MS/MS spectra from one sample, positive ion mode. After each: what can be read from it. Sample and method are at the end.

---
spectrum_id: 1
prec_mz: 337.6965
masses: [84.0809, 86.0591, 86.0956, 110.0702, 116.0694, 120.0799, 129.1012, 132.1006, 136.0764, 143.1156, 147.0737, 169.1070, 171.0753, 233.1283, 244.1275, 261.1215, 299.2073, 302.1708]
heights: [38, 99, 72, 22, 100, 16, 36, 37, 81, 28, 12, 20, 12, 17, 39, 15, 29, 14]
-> By mass alone: 136.0764 C8H10NO+, 116.0694 C5H10NO2+, 86.0956 C5H12N+, 86.0591 C4H8NO+, 84.0809 C5H10N+. Often a marker: 136.0764 (tyrosine immonium), 86.0956 (leucine or isoleucine immonium), 84.0809 (lysine or pipecolate immonium); isomers are possible. Retention time: 2.3 min.

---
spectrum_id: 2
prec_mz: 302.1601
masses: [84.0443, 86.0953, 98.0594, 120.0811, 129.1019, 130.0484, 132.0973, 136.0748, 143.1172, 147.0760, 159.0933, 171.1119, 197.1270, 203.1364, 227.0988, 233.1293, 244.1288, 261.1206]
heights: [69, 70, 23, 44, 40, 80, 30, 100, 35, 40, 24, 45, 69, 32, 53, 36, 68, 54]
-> By mass alone: 86.0953 C5H12N+, 84.0443 C4H6NO+. Often a marker: 86.0953 (leucine or isoleucine immonium), 84.0443 (glutamate or glutamine fragment); isomers are possible. Retention time: 2.3 min.

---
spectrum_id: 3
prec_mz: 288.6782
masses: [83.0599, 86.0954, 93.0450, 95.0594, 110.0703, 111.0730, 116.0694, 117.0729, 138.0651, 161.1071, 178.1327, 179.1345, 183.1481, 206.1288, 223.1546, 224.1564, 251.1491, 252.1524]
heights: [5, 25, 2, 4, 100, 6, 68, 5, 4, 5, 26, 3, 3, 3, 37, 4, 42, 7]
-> By mass alone: 86.0954 C5H12N+. Often a marker: 86.0954 (leucine or isoleucine immonium); isomers are possible. Retention time: 2.4 min.

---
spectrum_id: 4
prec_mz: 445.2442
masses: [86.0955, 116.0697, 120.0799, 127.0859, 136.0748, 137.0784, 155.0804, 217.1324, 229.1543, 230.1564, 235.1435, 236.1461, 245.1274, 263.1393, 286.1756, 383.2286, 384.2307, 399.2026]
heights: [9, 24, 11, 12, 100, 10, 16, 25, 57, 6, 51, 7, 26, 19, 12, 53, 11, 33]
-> Precursor loses C2H6O to 399.2026. By mass alone: 116.0697 C5H10NO2+, 86.0955 C5H12N+. Formula candidates: C23H33N4O5+ 0.09. Retention time: 2.8 min.

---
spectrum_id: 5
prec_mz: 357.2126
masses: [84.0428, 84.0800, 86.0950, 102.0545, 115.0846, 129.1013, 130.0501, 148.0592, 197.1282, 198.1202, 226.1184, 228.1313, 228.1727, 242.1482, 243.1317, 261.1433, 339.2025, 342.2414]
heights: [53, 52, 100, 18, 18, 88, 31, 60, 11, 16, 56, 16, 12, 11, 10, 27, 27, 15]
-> Likely formula C16H28N4O5 ([M+H]+, ion C16H29N4O5+). Confidence 0.84. Retention time: 2.3 min.
Peaks: 339.2025 = C16H27N4O4+ (loss of H2O); 261.1433 = C11H21N2O5+ (loss of C5H8N2); 243.1317 = C11H19N2O4+ (loss of C5H10N2O); 242.1482 = C11H20N3O3+ (loss of C5H9NO2); 226.1184 = C10H16N3O3+ (loss of C6H13NO2); 197.1282 = C10H17N2O2+ (loss of C6H12N2O3); 148.0592 = C5H10NO4+; 130.0501 = C5H8NO3+; 129.1013 = C6H13N2O+; 102.0545 = C4H8NO2+; 86.0950 = C5H12N+; 84.0800 = C5H10N+

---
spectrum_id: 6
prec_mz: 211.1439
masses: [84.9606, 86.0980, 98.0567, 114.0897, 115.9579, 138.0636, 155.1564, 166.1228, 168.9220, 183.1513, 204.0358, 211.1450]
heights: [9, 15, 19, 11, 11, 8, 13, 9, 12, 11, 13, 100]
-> The ion is C11H19N2O2+. Retention time: 3.0 min.

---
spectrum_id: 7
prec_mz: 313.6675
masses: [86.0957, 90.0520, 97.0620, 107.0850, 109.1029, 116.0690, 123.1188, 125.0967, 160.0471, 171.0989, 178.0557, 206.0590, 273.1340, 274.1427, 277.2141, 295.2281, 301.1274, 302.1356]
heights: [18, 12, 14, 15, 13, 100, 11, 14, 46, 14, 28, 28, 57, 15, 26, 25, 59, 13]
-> By mass alone: 107.0850 C8H11+, 86.0957 C5H12N+. Often a marker: 86.0957 (leucine or isoleucine immonium); isomers are possible. Retention time: 3.2 min.

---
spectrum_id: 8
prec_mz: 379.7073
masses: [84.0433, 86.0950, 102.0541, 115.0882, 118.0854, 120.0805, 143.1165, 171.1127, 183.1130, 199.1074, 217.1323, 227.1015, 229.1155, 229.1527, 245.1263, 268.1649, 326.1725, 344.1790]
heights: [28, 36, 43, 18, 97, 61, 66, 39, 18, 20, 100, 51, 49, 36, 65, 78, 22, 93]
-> By mass alone: 118.0854 C5H12NO2+, 102.0541 C4H8NO2+, 86.0950 C5H12N+. Often a marker: 86.0950 (leucine or isoleucine immonium); isomers are possible. Retention time: 2.7 min.

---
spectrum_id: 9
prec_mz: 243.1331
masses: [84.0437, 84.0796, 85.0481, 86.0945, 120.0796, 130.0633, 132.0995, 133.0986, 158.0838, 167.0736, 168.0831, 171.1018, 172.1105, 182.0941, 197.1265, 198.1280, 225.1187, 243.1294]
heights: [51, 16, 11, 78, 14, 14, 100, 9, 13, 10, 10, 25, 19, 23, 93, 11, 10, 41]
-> Likely formula C11H18N2O4 ([M+H]+, ion C11H19N2O4+). Confidence 0.86. Retention time: 2.3 min.
Chance of each structure for C11H18N2O4 [M+H]+: Pyroglutamylleucine, CC(C)CC(NC(=O)C1CCC(=O)N1)C(=O)O (31%); PyroglutamylIsoleucine, CCC(C)C(NC(=O)C1CCC(=O)N1)C(=O)O (7%); 2-[(5-oxopyrrolidine-2-carbonyl)amino]hexanoic acid, CCCCC(NC(=O)C1CCC(=O)N1)C(=O)O (4%); none of these (58%)
Peaks: 197.1265 = C10H17N2O2+ (loss of CH2O2); 182.0941 = C10H14O3+•; 171.1018 = C9H15O3+ (loss of C2H4N2O); 158.0838 = C10H10N2+•; 84.0796 = C5H10N+ (loss of C6H9NO4); 84.0437 = C4H6NO+ (loss of C7H13NO3)

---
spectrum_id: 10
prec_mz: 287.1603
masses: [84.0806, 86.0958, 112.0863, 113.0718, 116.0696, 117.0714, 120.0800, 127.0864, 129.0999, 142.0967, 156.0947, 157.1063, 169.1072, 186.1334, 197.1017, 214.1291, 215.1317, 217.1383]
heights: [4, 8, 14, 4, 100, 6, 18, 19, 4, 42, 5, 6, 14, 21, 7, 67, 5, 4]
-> Tentative composition C13H23N2O5+. This spectrum alone may not be enough to confirm it. Confidence 0.57. Retention time: 2.4 min.
Peaks: 127.0864 = C6H11N2O+ (loss of C7H12O4); 116.0696 = C5H10NO2+ (loss of C8H13NO3); 86.0958 = C5H12N+; 84.0806 = C5H10N+

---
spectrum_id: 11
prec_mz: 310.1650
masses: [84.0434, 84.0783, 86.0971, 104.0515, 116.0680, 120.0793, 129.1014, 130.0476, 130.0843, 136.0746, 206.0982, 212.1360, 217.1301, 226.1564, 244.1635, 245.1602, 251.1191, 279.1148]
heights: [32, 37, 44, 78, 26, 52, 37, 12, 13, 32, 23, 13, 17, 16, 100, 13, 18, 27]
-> By mass alone: 86.0971 C5H12N+. Often a marker: 86.0971 (leucine or isoleucine immonium); isomers are possible. Retention time: 2.4 min.

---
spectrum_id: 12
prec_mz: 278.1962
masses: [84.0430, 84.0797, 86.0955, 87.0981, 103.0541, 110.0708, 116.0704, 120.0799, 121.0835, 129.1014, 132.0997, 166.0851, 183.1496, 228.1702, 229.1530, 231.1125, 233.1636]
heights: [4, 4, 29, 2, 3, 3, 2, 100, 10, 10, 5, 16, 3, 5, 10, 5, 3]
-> Tentative composition C13H28NO5+. This spectrum alone may not be enough to confirm it. Confidence 0.51. Retention time: 2.4 min.

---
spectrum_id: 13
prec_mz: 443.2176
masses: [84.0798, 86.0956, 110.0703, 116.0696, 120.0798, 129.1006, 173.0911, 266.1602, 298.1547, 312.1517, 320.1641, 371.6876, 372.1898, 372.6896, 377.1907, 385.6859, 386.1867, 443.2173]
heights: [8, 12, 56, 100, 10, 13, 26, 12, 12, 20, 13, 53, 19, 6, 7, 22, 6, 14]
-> By mass alone: 116.0696 C5H10NO2+, 86.0956 C5H12N+, 84.0798 C5H10N+. Retention time: 2.4 min.

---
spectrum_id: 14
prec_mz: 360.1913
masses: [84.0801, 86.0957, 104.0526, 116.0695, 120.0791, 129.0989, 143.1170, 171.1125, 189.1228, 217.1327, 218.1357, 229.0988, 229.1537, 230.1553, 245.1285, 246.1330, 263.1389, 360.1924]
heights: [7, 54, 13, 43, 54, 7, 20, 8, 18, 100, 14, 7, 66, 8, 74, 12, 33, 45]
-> Likely Pro-Phe-Pro, O=C(NC(Cc1ccccc1)C(=O)N1CCCC1C(=O)O)C1CCCN1 or a close isomer (C19H25N3O4, [M+H]+). Likely class: Polypeptides. Confidence 0.72. Retention time: 2.4 min.
Chance of each structure for C19H25N3O4 [M+H]+: Pro-Phe-Pro, O=C(NC(Cc1ccccc1)C(=O)N1CCCC1C(=O)O)C1CCCN1 (72%); Phe-Pro-Pro, NC(Cc1ccccc1)C(=O)N1CCCC1C(=O)N1CCCC1C(=O)O (8%); none of these (20%)
Peaks: 360.1924 = C19H26N3O4+ (precursor); 263.1389 = C14H19N2O3+ (loss of C5H7NO); 245.1285 = C14H17N2O2+ (loss of C5H9NO2); 229.1537 = C11H21N2O3+ (loss of C8H5NO); 229.0988 = C18H13+ (loss of CH13N3O4); 217.1327 = C13H17N2O+ (loss of C6H9NO3); 189.1228 = C8H17N2O3+ (loss of C11H9NO); 171.1125 = C8H15N2O2+ (loss of C11H11NO2); 143.1170 = C7H15N2O+; 116.0695 = C5H10NO2+; 86.0957 = C5H12N+; 84.0801 = C5H10N+

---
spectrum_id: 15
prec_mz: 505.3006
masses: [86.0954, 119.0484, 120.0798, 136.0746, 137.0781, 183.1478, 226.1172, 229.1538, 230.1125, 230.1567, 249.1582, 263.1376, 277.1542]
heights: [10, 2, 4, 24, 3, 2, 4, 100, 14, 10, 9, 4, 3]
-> [M+H]+ of C26H40N4O6; a weak lead is CCC(C)C(NC(=O)C1CCCN1C(=O)C(NC(=O)C(N)Cc1ccc(O)cc1)C(C)CC)C(=O)O or something close to it. Confidence 0.53. Retention time: 2.6 min.
Chance of each structure for C26H40N4O6 [M+H]+: CCC(C)C(NC(=O)C1CCCN1C(=O)C(NC(=O)C(N)Cc1ccc(O)cc1)C(C)CC)C(=O)O (38%); CCC(C)C(NC(=O)C1CCCN1C(=O)C(CC(C)C)NC(=O)C(N)Cc1ccc(O)cc1)C(=O)O (in silico) (3%); CCC(C)C(NC(=O)C(N)Cc1ccc(O)cc1)C(=O)N1CCCC1C(=O)NC(CC(C)C)C(=O)O (in silico) (3%); none of these (56%)
Peaks: 263.1376 = C14H19N2O3+; 249.1582 = C14H21N2O2+; 230.1125 = C9H16N3O4+; 229.1538 = C11H21N2O3+; 136.0746 = C8H10NO+; 86.0954 = C5H12N+

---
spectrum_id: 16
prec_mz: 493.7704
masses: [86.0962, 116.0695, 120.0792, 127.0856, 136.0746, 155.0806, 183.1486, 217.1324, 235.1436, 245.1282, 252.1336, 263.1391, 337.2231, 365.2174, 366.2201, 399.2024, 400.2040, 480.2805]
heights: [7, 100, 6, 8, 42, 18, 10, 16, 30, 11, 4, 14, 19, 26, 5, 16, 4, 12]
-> By mass alone: 116.0695 C5H10NO2+, 86.0962 C5H12N+. Retention time: 2.8 min.

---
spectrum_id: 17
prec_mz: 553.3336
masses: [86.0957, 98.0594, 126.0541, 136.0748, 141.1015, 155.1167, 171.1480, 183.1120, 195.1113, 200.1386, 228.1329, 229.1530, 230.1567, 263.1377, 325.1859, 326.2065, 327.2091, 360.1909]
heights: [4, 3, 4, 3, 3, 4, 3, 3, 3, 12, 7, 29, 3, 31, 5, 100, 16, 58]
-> [M+H]+ of C26H44N6O7; a weak lead is CCC(C)C(NC(=O)C(N)CC(N)=O)C(=O)N1CCCC1C(=O)N1CCCC1C(=O)NC(CC(C)C)C(=O)O or something close to it. Likely class: Polypeptides. Confidence 0.52. Retention time: 2.6 min.
Chance of each structure for C26H44N6O7 [M+H]+: CCC(C)C(NC(=O)C(N)CC(N)=O)C(=O)N1CCCC1C(=O)N1CCCC1C(=O)NC(CC(C)C)C(=O)O (36%); CCC(C)C(NC(=O)C1CCCN1C(=O)C1CCCN1C(=O)C(NC(=O)C(N)CC(N)=O)C(C)CC)C(=O)O (in silico) (5%); CC(C)CC(NC(=O)C1CCCN1C(=O)C1CCCN1C(=O)C(NC(=O)C(N)CCC(N)=O)C(C)C)C(=O)O (in silico) (3%); none of these (56%)
Peaks: 360.1909 = C19H26N3O4+ (loss of C7H19N3O3); 326.2065 = C16H28N3O4+; 325.1859 = C15H25N4O4+; 263.1377 = C14H19N2O3+; 229.1530 = C11H21N2O3+; 228.1329 = C10H18N3O3+; 200.1386 = C9H18N3O2+; 86.0957 = C5H12N+

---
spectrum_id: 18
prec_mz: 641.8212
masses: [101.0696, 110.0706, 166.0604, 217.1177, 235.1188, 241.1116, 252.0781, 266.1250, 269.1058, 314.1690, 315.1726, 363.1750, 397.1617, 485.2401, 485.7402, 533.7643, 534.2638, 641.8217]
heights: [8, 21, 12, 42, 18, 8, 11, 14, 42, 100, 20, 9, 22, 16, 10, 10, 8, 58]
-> By mass alone: 101.0696 C4H9N2O+. Retention time: 2.3 min.

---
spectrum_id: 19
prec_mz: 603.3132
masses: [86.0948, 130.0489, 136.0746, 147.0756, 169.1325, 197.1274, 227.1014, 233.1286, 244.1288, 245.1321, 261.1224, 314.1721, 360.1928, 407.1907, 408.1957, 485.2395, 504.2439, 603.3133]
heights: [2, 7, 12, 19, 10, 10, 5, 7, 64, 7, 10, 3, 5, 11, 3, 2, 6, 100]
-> Likely CC(C)C(N)C(=O)N1CCCC1C(=O)NC(Cc1ccc(O)cc1)C(=O)N1CCCC1C(=O)NC(CCC(N)=O)C(=O)O or a close isomer (C29H42N6O8, [M+H]+). Likely class: Polypeptides. Confidence 0.76. Retention time: 2.3 min.
Chance of each structure for C29H42N6O8 [M+H]+: CC(C)C(N)C(=O)N1CCCC1C(=O)NC(Cc1ccc(O)cc1)C(=O)N1CCCC1C(=O)NC(CCC(N)=O)C(=O)O (76%); none of these (24%)
Peaks: 603.3133 = C29H43N6O8+ (precursor); 504.2439 = C24H34N5O7+ (loss of C5H9NO); 407.1907 = C19H27N4O6+ (loss of C10H16N2O2); 261.1224 = C14H17N2O3+; 244.1288 = C10H18N3O4+; 233.1286 = C13H17N2O2+; 227.1014 = C10H15N2O4+; 197.1274 = C10H17N2O2+; 169.1325 = C9H17N2O+; 147.0756 = C5H11N2O3+; 136.0746 = C8H10NO+; 130.0489 = C5H8NO3+

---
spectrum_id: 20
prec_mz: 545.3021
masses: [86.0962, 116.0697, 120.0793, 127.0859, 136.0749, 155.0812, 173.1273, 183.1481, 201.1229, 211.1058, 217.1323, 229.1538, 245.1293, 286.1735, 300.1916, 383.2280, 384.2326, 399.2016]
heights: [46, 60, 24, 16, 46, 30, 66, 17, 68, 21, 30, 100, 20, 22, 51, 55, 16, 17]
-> By mass alone: 116.0697 C5H10NO2+, 86.0962 C5H12N+. Often a marker: 86.0962 (leucine or isoleucine immonium); isomers are possible. Retention time: 2.9 min.

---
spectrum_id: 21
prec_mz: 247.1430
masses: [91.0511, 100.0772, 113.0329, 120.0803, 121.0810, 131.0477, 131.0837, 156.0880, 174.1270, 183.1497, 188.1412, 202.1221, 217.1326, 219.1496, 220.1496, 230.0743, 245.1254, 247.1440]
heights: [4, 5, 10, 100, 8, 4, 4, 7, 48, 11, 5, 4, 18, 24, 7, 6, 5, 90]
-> Tentative composition C14H19N2O2+. Likely class: Carboxylic acids and derivatives. Confidence 0.86. Retention time: 2.7 min.
Peaks: 247.1440 = C14H19N2O2+ (precursor); 219.1496 = C13H19N2O+ (loss of CO); 217.1326 = C13H17N2O+ (loss of CH2O); 174.1270 = C12H16N+ (loss of C2H3NO2)

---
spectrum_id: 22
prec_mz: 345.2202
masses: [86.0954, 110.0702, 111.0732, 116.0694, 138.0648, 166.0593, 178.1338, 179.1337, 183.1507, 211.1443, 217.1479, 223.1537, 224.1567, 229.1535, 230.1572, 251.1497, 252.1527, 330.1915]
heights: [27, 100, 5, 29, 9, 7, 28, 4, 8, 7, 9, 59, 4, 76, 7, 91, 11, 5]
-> By mass alone: 116.0694 C5H10NO2+, 86.0954 C5H12N+. Often a marker: 86.0954 (leucine or isoleucine immonium); isomers are possible. Retention time: 2.7 min.

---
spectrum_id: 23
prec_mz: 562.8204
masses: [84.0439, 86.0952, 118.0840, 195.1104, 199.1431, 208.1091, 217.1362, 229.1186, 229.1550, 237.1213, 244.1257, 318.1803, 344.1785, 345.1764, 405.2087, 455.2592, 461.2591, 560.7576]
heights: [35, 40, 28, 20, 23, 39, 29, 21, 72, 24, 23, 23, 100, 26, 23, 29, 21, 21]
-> By mass alone: 86.0952 C5H12N+, 84.0439 C4H6NO+. Often a marker: 86.0952 (leucine or isoleucine immonium), 84.0439 (glutamate or glutamine fragment); isomers are possible. Retention time: 3.0 min.

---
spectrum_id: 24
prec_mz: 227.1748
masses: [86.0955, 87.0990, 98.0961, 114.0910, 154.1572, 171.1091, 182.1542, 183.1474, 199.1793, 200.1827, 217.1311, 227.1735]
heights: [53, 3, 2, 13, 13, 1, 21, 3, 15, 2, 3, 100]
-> [M+H]+ of C12H22N2O2; a weak lead is Cyclo(L-leucyl-leucyl), CC(C)CC1NC(=O)C(CC(C)C)NC1=O or something close to it. Likely class: Carboxylic acids and derivatives. Confidence 0.50. Retention time: 2.8 min.
Chance of each structure for C12H22N2O2 [M+H]+: Cyclo(L-leucyl-leucyl), CC(C)CC1NC(=O)C(CC(C)C)NC1=O (50%); Cyclo-(Leu-Ile), CCC(C)C1N=C(O)C(CC(C)C)N=C1O (4%); none of these (46%)
Peaks: 227.1735 = C12H23N2O2+ (precursor); 199.1793 = C11H23N2O+ (loss of CO); 183.1474 = C10H19N2O+ (loss of C2H4O); 182.1542 = C11H20NO+ (loss of CH3NO); 114.0910 = C6H12NO+ (loss of C6H11NO); 98.0961 = C6H12N+ (loss of C6H11NO2); 86.0955 = C5H12N+ (loss of C7H11NO2)

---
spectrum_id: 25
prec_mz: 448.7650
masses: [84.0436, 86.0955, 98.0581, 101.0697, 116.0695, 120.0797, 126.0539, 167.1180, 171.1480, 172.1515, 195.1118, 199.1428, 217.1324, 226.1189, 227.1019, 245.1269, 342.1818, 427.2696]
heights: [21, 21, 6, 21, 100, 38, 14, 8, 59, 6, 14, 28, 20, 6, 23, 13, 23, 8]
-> By mass alone: 167.1180 C9H15N2O+, 116.0695 C5H10NO2+, 101.0697 C4H9N2O+, 86.0955 C5H12N+. Often a marker: 86.0955 (leucine or isoleucine immonium); isomers are possible. Retention time: 2.7 min.

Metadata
Source given for the study: Homo sapiens
Mass spectrometer: maXis
Preparation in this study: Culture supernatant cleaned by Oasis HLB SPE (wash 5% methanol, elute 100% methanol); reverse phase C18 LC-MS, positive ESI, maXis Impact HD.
Extract: SPE, 100% methanol elution
Setting: anaerobic
Material: culture supernatant
Method: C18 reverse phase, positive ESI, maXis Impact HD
Strain: Arthrobacter albus DNF00011
Medium: brain heart infusion broth
Data set: HMP cultures full set
